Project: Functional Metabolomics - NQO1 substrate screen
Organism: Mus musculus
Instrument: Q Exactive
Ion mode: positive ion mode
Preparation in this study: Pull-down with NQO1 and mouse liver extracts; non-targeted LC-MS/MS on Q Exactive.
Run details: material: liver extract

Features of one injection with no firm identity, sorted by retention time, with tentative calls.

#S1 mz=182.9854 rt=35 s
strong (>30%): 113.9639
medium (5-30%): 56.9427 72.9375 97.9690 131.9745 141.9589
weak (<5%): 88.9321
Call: Likely inorganic or metal-containing ion.

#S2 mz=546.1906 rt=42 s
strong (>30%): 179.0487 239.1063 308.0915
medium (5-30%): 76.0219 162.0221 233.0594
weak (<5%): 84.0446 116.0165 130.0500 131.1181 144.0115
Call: Tentative formulas, best first: C26H32N3O8S+ (98% of fragment height). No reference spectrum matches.

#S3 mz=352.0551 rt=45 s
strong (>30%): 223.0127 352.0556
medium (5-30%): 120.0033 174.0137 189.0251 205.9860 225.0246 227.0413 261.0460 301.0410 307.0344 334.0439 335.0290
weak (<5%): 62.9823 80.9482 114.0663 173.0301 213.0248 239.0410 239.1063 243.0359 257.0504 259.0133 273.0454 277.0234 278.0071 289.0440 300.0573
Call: Losses from the precursor: NH3 to 335.0290, H2O to 334.0439, CH3NO to 307.0344, C5H7NO3 to 223.0127. No confident formula. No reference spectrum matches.

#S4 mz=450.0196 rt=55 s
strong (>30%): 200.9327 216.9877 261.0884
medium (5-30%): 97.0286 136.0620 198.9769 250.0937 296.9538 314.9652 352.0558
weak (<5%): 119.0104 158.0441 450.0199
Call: [M+Na]+ of C10H15N5O10P2, probably Adenosine 5'-diphosphate, Nc1ncnc2c1ncn2C1OC(COP(=O)(O)OP(=O)(O)O)C(O)C1O.

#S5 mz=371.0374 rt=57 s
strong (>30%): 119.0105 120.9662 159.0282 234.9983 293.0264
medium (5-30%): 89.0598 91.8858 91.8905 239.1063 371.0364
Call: [M+Na]+ of C10H13N4O8P, probably Inosine-5'-monophosphate, O=c1nc[nH]c2c1ncn2C1OC(COP(=O)(O)O)C(O)C1O. Class: Purine nucleotides.
Peaks: 89.0598 C4H9O2+; 119.0105 C5H4NaO2+; 371.0364 C10H13N4NaO8P+ (precursor)
Ranked candidates for C10H13N4O8P [M+Na]+: Inosine-5'-monophosphate, O=c1nc[nH]c2c1ncn2C1OC(COP(=O)(O)O)C(O)C1O 0.72; something else 0.28

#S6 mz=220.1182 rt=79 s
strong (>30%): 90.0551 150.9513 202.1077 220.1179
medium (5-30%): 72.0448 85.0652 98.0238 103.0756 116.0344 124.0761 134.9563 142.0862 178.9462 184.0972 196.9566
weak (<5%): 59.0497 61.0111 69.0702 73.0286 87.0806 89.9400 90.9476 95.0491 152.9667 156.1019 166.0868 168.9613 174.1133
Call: [M+H]+ of C9H17NO5, probably pantothenic acid, CC(C)(CO)C(O)C(=O)NCCC(=O)O.
Peaks: 72.0448 C3H6NO+; 85.0652 C5H9O+; 90.0551 C3H8NO2+; 98.0238 C4H4NO2+; 103.0756 C5H11O2+; 116.0344 C4H6NO3+; 124.0761 C7H10NO+ loss of C2H8O4; 142.0862 C7H12NO2+ loss of C2H6O3; 184.0972 C9H14NO3+ loss of 2 H2O; 202.1077 C9H16NO4+ loss of H2O; 220.1179 C9H18NO5+ (precursor)
Ranked candidates for C9H17NO5 [M+H]+: pantothenic acid, CC(C)(CO)C(O)C(=O)NCCC(=O)O 0.83; something else 0.17

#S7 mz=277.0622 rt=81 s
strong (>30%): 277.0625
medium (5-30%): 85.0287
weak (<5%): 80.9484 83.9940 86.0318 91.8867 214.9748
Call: Ion formula probably C8H18KN2O4S+. Another ion of the same compound would help confirm this.

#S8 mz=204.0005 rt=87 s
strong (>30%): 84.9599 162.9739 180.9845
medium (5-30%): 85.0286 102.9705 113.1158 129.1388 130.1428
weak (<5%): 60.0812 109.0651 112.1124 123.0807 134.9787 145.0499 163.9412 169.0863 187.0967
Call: Likely inorganic or metal-containing ion.

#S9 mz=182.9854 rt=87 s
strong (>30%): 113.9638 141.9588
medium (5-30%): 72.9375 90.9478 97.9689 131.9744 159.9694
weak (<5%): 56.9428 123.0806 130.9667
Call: Likely inorganic or metal-containing ion.

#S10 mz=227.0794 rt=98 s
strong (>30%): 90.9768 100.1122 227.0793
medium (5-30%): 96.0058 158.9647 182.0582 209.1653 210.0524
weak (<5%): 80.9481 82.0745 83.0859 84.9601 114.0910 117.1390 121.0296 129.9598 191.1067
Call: The ion is C11H12N2NaO2+. Some main peaks are unassigned, so the spectrum may be mixed.

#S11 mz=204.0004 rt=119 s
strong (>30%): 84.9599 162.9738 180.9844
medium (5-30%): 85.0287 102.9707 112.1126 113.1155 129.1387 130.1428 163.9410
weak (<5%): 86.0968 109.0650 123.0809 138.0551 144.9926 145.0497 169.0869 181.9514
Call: Likely inorganic or metal-containing ion.

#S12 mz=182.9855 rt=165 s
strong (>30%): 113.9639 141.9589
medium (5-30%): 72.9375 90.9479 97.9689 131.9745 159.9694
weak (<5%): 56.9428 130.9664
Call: Likely inorganic or metal-containing ion.

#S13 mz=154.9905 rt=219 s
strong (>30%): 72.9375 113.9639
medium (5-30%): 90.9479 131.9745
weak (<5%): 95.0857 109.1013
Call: Likely inorganic or metal-containing ion.

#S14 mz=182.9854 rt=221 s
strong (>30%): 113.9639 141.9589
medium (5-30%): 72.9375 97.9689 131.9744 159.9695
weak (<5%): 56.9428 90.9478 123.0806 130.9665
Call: Likely inorganic or metal-containing ion.

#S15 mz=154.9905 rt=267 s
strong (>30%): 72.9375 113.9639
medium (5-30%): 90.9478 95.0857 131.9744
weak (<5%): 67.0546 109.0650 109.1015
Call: Likely inorganic or metal-containing ion.

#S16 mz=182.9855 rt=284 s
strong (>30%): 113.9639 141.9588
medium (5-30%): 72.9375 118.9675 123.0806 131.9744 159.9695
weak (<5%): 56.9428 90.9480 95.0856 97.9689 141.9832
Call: Likely inorganic or metal-containing ion.

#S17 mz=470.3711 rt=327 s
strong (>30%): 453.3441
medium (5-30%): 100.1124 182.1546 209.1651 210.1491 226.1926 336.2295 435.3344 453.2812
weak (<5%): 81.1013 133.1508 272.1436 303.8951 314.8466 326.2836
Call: [M+NH4]+ of C24H44N4O4; best candidate, uncertain: O=C1CCCCC(=O)NCCCCCCNC(=O)CCCCC(=O)NCCCCCCN1. Class: Lactams.
Peaks: 100.1124 C6H14N+; 182.1546 C11H20NO+; 209.1651 C12H21N2O+; 210.1491 C12H20NO2+; 226.1926 C12H24N3O+; 435.3344 C24H43N4O3+ loss of H2O + NH3; 453.3441 C24H45N4O4+ loss of NH3
Ranked candidates for C24H44N4O4 [M+NH4]+: O=C1CCCCC(=O)NCCCCCCNC(=O)CCCCC(=O)NCCCCCCN1 0.67; something else 0.33

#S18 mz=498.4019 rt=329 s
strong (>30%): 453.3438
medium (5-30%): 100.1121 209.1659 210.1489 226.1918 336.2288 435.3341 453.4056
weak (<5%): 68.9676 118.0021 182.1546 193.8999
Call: Ion formula probably C25H56NO8+. The call may need more than this one scan.
Peaks: 182.1546 C11H20NO+; 210.1489 C12H20NO2+; 453.3438 C23H49O8+ loss of C2H7N

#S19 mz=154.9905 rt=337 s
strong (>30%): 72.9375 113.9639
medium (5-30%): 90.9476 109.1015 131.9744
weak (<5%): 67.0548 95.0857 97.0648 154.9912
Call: Likely inorganic or metal-containing ion.
